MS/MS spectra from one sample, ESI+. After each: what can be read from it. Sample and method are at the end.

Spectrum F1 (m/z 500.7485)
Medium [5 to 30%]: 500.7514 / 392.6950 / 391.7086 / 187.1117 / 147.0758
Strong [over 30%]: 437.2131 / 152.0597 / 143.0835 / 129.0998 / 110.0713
Fragments with one fitting formula: 147.0758 C5H11N2O3+, 110.0713 C5H8N3+. RT 112 s.

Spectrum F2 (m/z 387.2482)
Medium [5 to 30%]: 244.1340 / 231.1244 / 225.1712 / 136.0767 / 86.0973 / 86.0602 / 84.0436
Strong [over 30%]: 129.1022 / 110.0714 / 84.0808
Fragments with one fitting formula: 136.0767 C8H10NO+, 86.0973 C5H12N+, 86.0602 C4H8NO+, 84.0808 C5H10N+. RT 134 s.

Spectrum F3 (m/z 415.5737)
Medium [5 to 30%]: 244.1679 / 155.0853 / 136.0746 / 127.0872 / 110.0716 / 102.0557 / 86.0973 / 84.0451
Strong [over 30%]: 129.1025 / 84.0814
Fragments with one fitting formula: 155.0853 C12H11+, 127.0872 C6H11N2O+, 102.0557 C4H8NO2+, 86.0973 C5H12N+, 84.0814 C5H10N+, 84.0451 C4H6NO+. RT 135 s.

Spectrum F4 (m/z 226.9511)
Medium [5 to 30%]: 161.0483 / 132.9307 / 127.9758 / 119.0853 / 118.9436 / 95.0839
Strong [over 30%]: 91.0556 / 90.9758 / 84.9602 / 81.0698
No annotation. RT 302 s.

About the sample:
Source given for the study: multiple bacteria species
Mass spectrometer: maXis
Sample metadata: material: bacterial culture; method: polar C18 reverse phase, positive ESI, maXis Q-ToF; strain: Porphyromonas sp. KLE1280; medium: fecal culture medium with bile salts; time: 72 h anaerobic incubation; extract: methanol
Study: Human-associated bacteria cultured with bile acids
